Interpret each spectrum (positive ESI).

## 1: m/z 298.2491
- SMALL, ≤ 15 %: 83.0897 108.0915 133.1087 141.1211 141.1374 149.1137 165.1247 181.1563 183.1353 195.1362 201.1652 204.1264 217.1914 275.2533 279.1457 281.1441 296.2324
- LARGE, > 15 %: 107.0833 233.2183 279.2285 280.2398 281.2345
Precursor loses H2O to 280.2398. Low-mass fragments fit 141.1374 C8H17N2+. Retention time: 339 s.

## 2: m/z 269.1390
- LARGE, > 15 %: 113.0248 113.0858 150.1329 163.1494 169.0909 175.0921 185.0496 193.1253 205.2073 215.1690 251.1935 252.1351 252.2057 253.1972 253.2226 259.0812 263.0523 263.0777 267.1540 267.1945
Low-mass fragments fit 163.1494 C12H19+, 113.0248 C5H5O3+. Retention time: 287 s.

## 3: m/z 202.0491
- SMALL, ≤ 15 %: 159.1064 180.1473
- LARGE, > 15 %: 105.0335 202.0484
Best ion formula, uncertain: C11H8NO3+. Retention time: 349 s.

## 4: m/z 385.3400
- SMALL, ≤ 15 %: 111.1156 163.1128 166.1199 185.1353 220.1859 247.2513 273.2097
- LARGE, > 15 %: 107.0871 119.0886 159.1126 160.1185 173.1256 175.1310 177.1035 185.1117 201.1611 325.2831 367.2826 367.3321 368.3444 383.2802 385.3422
Precursor loses H2O to 367.3321. Low-mass fragments fit 111.1156 C8H15+, 107.0871 C8H11+. Retention time: 476 s.

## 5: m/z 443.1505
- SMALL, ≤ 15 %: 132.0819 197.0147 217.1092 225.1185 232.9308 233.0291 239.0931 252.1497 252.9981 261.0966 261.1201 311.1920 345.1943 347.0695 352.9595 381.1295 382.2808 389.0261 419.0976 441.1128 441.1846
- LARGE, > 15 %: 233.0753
Ranked ion formulas (unconfirmed): C20H28KN4O3S+ (79% of fragment height). If right, neutral C20H28N4O3S, [M+K]+. Assuming C20H28KN4O3S+: assigned ions: 381.1295 C18H22KN4O3+, 345.1943 C18H25N4O3+, 132.0819 C9H10N+. Retention time: 111 s.

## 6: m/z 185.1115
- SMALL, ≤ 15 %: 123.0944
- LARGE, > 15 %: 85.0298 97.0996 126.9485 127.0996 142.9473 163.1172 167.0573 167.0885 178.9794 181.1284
No annotation. Retention time: 219 s.

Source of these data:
Organism: Homo sapiens
MS platform: maXis
Study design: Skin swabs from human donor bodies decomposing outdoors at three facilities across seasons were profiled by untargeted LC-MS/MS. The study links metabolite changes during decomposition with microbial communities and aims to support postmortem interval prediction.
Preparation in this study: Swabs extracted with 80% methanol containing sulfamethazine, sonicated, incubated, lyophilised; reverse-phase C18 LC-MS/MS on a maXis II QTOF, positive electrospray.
Clinical group: deceased
Material: skin swab
Method: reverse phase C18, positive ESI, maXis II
Treatment: decomposition of donor body outdoors
Extract: 80% methanol
Dataset: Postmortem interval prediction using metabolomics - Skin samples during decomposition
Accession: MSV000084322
